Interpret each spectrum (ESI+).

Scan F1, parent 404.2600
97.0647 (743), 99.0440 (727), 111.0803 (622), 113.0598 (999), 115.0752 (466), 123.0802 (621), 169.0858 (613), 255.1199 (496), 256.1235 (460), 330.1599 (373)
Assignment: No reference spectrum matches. No confident formula. It comes off at 5.0 min.

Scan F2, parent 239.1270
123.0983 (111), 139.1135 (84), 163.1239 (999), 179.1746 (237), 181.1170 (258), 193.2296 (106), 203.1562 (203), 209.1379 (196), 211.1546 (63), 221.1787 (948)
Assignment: Best ion formula, uncertain: C13H19O4+. A better scan would help confirm this. Much of the strong signal is not assigned to this ion. It comes off at 5.0 min.

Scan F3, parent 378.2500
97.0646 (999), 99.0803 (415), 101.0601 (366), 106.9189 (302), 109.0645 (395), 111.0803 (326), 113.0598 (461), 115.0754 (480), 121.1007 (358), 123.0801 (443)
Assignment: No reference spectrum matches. Tentative formulas, best first: C18H36NO7+ (score 0.25, explains 83%). Fragments with one fitting formula: 121.1007 C9H13+, 101.0601 C5H9O2+. It comes off at 5.0 min.

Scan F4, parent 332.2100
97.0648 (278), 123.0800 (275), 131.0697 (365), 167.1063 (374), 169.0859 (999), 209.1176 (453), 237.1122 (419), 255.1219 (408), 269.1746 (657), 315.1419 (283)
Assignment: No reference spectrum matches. No confident formula. It comes off at 5.0 min.

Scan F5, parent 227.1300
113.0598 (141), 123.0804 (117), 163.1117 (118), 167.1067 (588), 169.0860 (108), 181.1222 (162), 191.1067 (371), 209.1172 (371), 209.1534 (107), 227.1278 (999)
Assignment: Ion C12H19O4+, likely [M+H]+ of C12H18O4; structure open. It comes off at 5.1 min.
Peak formulas, by exact mass: 227.1278 = precursor | 209.1172 = C12H17O3+ loss of H2O | 191.1067 = C12H15O2+ loss of 2 H2O | 181.1222 = C11H17O2+ loss of CH2O2 | 169.0860 = C9H13O3+ loss of C3H6O | 167.1067 = C10H15O2+ loss of C2H4O2 | 163.1117 = C11H15O+ loss of CH2O2 + H2O | 123.0804 = C8H11O+ | 113.0598 = C6H9O2+

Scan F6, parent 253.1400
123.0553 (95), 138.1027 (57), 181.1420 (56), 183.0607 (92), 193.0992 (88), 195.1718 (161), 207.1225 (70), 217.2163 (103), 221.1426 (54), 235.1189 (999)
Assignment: Best ion formula, uncertain: C12H22NaO4+. A better scan would help confirm this. Much of the strong signal is not assigned to this ion. It comes off at 5.1 min.

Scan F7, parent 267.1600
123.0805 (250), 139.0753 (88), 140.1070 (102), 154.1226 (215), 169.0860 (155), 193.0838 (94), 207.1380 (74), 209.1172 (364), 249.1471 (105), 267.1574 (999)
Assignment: Ion C15H23O4+, likely [M+H]+ of C15H22O4; structure open. It comes off at 5.1 min.
Peak formulas, by exact mass: 267.1574 = precursor | 249.1471 = C15H21O3+ loss of H2O | 209.1172 = C12H17O3+ loss of C3H6O | 207.1380 = C13H19O2+ loss of C2H4O2 | 169.0860 = C9H13O3+ loss of C6H10O | 139.0753 = C8H11O2+ | 123.0805 = C8H11O+

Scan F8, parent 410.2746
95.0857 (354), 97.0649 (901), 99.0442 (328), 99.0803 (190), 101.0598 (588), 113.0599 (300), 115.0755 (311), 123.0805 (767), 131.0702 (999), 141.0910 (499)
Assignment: Ion C19H40NO8+, likely [M+NH4]+ of C19H36O8; structure open. It comes off at 5.1 min.
Peak formulas, by exact mass: 141.0910 = C8H13O2+ | 131.0702 = C6H11O3+ | 123.0805 = C8H11O+ | 115.0755 = C6H11O2+ | 113.0599 = C6H9O2+ | 101.0598 = C5H9O2+ | 99.0803 = C6H11O+ | 99.0442 = C5H7O2+ | 97.0649 = C6H9O+ | 95.0857 = C7H11+

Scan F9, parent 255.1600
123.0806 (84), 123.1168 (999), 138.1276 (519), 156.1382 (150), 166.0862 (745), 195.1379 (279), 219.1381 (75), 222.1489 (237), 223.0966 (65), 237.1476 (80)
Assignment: Best ion formula, uncertain: C14H23O4+. It comes off at 5.1 min.

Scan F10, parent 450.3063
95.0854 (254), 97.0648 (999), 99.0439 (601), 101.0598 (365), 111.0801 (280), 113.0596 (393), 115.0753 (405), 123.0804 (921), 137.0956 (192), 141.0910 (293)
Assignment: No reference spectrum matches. Tentative formulas, best first: C22H44NO8+ (score 0.56, explains 100%). If right, neutral C22H40O8, [M+NH4]+. If C22H44NO8+: assigned ions: 141.0910 C8H13O2+, 137.0956 C9H13O+, 123.0804 C8H11O+, 115.0753 C6H11O2+, 113.0596 C6H9O2+, 111.0801 C7H11O+, 101.0598 C5H9O2+, 99.0439 C5H7O2+, 97.0648 C6H9O+, 95.0854 C7H11+. It comes off at 5.2 min.

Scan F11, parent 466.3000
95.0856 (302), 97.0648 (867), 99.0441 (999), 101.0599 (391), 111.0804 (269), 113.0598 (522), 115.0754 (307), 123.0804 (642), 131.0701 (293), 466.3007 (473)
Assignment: Ion C22H44NO9+, likely [M+NH4]+ of C22H40O9; structure open. It comes off at 5.2 min.
Peak formulas, by exact mass: 466.3007 = precursor | 131.0701 = C6H11O3+ | 123.0804 = C8H11O+ | 115.0754 = C6H11O2+ | 113.0598 = C6H9O2+ | 111.0804 = C7H11O+ | 101.0599 = C5H9O2+ | 99.0441 = C5H7O2+ | 97.0648 = C6H9O+ | 95.0856 = C7H11+

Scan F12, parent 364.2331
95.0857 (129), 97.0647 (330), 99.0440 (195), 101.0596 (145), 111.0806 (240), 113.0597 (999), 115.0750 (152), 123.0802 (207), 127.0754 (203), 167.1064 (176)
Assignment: Ion C17H34NO7+, likely [M+NH4]+ of C17H30O7; structure open. It comes off at 5.2 min.
Peak formulas, by exact mass: 167.1064 = C10H15O2+ | 127.0754 = C7H11O2+ | 123.0802 = C8H11O+ | 115.0750 = C6H11O2+ | 113.0597 = C6H9O2+ | 111.0806 = C7H11O+ | 101.0596 = C5H9O2+ | 99.0440 = C5H7O2+ | 97.0647 = C6H9O+ | 95.0857 = C7H11+

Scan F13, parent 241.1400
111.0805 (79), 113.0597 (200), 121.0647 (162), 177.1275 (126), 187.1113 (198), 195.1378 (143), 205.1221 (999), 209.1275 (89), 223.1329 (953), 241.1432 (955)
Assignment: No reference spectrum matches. No confident formula. It comes off at 5.2 min.

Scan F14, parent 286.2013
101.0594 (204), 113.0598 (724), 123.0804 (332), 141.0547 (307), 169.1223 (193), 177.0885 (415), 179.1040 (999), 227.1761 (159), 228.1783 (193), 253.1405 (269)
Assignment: Best ion formula, uncertain: C15H28NO4+. It comes off at 5.3 min.

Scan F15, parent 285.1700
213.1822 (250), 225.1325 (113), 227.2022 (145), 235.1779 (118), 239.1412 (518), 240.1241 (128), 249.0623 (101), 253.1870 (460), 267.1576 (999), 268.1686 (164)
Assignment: [M+H]+ of C15H24O5; best candidate, uncertain: Dihydroartemisinin, CC1CCC2C(C)C(O)OC3OC4(C)CCC1C32OO4. Much of the strong signal is not assigned to this ion. It comes off at 5.3 min.

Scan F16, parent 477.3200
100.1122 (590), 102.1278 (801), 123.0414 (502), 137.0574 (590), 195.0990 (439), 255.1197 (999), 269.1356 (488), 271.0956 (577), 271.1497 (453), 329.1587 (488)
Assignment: Best ion formula, uncertain: C28H45O6+. A better scan would help confirm this. Much of the strong signal is not assigned to this ion. It comes off at 5.3 min.

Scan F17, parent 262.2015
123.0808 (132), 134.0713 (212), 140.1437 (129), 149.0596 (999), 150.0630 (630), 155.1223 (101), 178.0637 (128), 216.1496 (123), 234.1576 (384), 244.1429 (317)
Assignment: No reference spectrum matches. No confident formula. Fragments with one fitting formula: 140.1437 C9H18N+. It comes off at 5.4 min.

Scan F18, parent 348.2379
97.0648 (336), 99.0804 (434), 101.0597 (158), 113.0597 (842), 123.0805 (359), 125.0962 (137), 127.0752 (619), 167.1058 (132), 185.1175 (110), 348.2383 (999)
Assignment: Best ion formula, uncertain: C17H34NO6+. It comes off at 5.4 min.
Peak formulas, by exact mass: 348.2383 = precursor | 185.1175 = C10H17O3+ | 167.1058 = C10H15O2+ | 127.0752 = C7H11O2+ | 125.0962 = C8H13O+ | 123.0805 = C8H11O+ | 113.0597 = C6H9O2+ | 101.0597 = C5H9O2+ | 99.0804 = C6H11O+ | 97.0648 = C6H9O+

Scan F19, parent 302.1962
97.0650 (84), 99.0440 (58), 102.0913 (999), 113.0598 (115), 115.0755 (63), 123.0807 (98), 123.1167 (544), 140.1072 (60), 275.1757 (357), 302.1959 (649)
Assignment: Best ion formula, uncertain: C15H28NO5+. A better scan would help confirm this. It comes off at 5.5 min.
Peak formulas, by exact mass: 302.1959 = precursor | 140.1072 = C8H14NO+ | 123.1167 = C9H15+ | 123.0807 = C8H11O+ | 115.0755 = C6H11O2+ | 113.0598 = C6H9O2+ | 102.0913 = C5H12NO+ | 99.0440 = C5H7O2+ | 97.0650 = C6H9O+

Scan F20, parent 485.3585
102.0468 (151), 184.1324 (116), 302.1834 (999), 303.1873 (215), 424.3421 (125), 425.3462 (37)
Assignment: [M+H]+ of C26H48N2O6; best candidate, uncertain: CC1(C)CC(OC(=O)CCC(=O)OC2CC(C)(C)N(CCO)C(C)(C)C2)CC(C)(C)N1CCO. A better scan would help confirm this. It comes off at 5.5 min.
Chance of each structure for C26H48N2O6 [M+H]+: CC1(C)CC(OC(=O)CCC(=O)OC2CC(C)(C)N(CCO)C(C)(C)C2)CC(C)(C)N1CCO, p=67% | CCON1C(C)(C)CC(OC(=O)CCC(=O)OC2CC(C)(C)N(OCC)C(C)(C)C2)CC1(C)C, p=4% | none of these, p=29%
Peak formulas, by exact mass: 424.3421 = C25H46NO4+ loss of CH3NO2 | 184.1324 = C10H18NO2+ | 102.0468 = C8H6+•

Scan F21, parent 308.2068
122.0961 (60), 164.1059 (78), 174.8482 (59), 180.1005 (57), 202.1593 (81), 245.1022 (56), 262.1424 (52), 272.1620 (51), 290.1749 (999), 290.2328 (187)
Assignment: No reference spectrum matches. No confident formula. It comes off at 5.5 min.

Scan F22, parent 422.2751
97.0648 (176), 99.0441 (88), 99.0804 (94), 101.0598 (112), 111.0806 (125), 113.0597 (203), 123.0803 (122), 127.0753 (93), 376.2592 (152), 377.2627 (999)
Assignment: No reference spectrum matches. No confident formula. It comes off at 5.6 min.

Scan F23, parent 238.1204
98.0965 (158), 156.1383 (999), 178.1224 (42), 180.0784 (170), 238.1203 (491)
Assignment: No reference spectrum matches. Tentative formulas, best first: C9H21NO4P+ (score 0.14, explains 77%). Fragments with one fitting formula: 98.0965 C6H12N+. It comes off at 5.7 min.

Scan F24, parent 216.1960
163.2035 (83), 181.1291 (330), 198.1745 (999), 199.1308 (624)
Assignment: Composition C12H26NO2+; not identified further. A better scan would help confirm this. Much of the strong signal is not assigned to this ion. It comes off at 5.8 min.

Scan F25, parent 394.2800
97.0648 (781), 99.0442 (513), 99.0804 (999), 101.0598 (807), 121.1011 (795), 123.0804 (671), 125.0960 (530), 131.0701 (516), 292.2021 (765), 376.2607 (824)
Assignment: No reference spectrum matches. No confident formula. Fragments with one fitting formula: 121.1011 C9H13+. It comes off at 5.8 min.

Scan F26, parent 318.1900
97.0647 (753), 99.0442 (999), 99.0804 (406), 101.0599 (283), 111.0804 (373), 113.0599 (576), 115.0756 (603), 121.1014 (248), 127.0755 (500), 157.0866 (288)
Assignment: Ion C15H28NO6+, likely [M+NH4]+ of C15H24O6; structure open. It comes off at 5.9 min.
Peak formulas, by exact mass: 157.0866 = C8H13O3+ | 127.0755 = C7H11O2+ | 121.1014 = C9H13+ | 115.0756 = C6H11O2+ | 113.0599 = C6H9O2+ | 111.0804 = C7H11O+ | 101.0599 = C5H9O2+ | 99.0804 = C6H11O+ | 99.0442 = C5H7O2+ | 97.0647 = C6H9O+

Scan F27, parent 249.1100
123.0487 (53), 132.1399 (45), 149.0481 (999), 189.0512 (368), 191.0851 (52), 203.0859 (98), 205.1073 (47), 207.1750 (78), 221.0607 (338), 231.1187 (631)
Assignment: Composition C14H17O4+; not identified further. A better scan would help confirm this. Much of the strong signal is not assigned to this ion. It comes off at 5.9 min.

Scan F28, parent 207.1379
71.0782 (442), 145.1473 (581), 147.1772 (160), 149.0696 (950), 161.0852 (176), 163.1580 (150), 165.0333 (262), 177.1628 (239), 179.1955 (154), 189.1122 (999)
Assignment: Composition C13H19O2+; not identified further. A better scan would help confirm this. Much of the strong signal is not assigned to this ion. It comes off at 6.0 min.

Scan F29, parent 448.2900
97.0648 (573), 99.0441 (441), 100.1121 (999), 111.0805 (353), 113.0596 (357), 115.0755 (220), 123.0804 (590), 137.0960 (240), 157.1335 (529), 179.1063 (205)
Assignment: Best ion formula, uncertain: C22H42NO8+. It comes off at 6.0 min.
Peak formulas, by exact mass: 179.1063 = C11H15O2+ | 137.0960 = C9H13O+ | 123.0804 = C8H11O+ | 115.0755 = C6H11O2+ | 113.0596 = C6H9O2+ | 111.0805 = C7H11O+ | 100.1121 = C6H14N+ | 99.0441 = C5H7O2+ | 97.0648 = C6H9O+

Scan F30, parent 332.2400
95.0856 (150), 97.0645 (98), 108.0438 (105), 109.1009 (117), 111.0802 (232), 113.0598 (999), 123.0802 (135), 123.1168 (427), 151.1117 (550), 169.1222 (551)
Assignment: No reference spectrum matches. No confident formula. Fragments with one fitting formula: 123.1168 C9H15+, 109.1009 C8H13+, 95.0856 C7H11+. It comes off at 6.0 min.

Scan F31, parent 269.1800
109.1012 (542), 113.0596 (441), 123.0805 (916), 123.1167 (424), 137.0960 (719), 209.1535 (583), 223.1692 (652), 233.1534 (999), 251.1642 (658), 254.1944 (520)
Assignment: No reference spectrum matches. No confident formula. It comes off at 6.0 min.

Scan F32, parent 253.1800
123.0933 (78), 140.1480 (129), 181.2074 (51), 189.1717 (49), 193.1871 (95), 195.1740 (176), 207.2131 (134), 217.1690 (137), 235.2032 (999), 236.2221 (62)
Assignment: Composition C15H25O3+; not identified further. A better scan would help confirm this. Much of the strong signal is not assigned to this ion. It comes off at 6.1 min.

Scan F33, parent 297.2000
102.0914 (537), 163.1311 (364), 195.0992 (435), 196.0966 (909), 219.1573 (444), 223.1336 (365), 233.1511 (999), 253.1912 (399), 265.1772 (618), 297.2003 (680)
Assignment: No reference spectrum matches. No confident formula. It comes off at 6.1 min.

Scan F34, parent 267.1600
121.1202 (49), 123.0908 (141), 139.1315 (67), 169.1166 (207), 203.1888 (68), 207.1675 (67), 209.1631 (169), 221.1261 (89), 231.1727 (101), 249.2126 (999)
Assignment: Composition C15H23O4+; not identified further. A better scan would help confirm this. Much of the strong signal is not assigned to this ion. It comes off at 6.1 min.

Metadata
Sample origin: Homo sapiens
Acquired on: LTQ Orbitrap Velos
Method: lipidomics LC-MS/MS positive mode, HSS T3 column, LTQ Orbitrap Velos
Treatment: icMERS-CoV infection
Time: 0 h
Material: primary human airway epithelial cells
Study: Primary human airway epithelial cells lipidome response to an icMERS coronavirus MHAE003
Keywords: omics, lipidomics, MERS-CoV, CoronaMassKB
